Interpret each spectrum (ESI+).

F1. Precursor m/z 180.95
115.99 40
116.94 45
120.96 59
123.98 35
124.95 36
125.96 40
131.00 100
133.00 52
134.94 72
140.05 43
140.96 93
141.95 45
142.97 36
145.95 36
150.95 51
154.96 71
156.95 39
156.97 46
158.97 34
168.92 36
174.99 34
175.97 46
Likely inorganic or metal-containing ion. RT 6.8 min.

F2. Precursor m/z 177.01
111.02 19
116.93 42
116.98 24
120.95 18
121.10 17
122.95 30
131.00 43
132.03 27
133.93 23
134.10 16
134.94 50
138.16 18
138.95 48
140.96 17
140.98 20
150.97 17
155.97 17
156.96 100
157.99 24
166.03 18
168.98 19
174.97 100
Likely inorganic or metal-containing ion. RT 7.0 min.

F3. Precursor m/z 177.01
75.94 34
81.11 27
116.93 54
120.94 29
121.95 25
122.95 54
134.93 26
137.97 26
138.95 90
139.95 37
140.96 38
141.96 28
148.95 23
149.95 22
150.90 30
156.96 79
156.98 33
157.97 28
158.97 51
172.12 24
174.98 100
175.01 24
Likely inorganic or metal-containing ion. RT 7.0 min.

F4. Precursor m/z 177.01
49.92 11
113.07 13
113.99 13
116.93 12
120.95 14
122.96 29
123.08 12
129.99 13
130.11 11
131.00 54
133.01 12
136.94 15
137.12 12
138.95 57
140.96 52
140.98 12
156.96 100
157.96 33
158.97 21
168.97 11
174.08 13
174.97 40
Likely inorganic or metal-containing ion. RT 7.0 min.

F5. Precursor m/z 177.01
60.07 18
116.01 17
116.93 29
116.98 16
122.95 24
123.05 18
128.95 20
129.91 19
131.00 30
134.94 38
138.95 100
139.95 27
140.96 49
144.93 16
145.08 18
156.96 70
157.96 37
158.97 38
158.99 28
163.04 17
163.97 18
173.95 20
Likely inorganic or metal-containing ion. RT 7.1 min.

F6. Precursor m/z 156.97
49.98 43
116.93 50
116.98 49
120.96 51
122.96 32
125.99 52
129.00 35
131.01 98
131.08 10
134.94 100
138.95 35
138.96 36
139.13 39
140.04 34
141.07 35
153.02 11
Likely inorganic or metal-containing ion. RT 7.2 min.

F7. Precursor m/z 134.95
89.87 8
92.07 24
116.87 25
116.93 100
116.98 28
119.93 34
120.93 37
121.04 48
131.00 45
Likely inorganic or metal-containing ion. RT 7.2 min.

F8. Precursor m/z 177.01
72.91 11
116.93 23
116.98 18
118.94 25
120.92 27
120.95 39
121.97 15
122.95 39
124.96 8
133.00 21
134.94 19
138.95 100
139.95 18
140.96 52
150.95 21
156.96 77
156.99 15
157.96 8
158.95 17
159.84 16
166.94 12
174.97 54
Likely inorganic or metal-containing ion. RT 7.4 min.

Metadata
Source: Homo sapiens
MS platform: maXis
Preparation in this study: Sputum collected in liquid nitrogen dewar; extracted with ethyl acetate and methanol; 1 hour HPLC run on maXis QTOF.
Clinical group: cystic fibrosis
Material: sputum
Method: maXis, HPLC 1 hour
Title: HPLC CF Sputa Ex v St May 2014 maxis
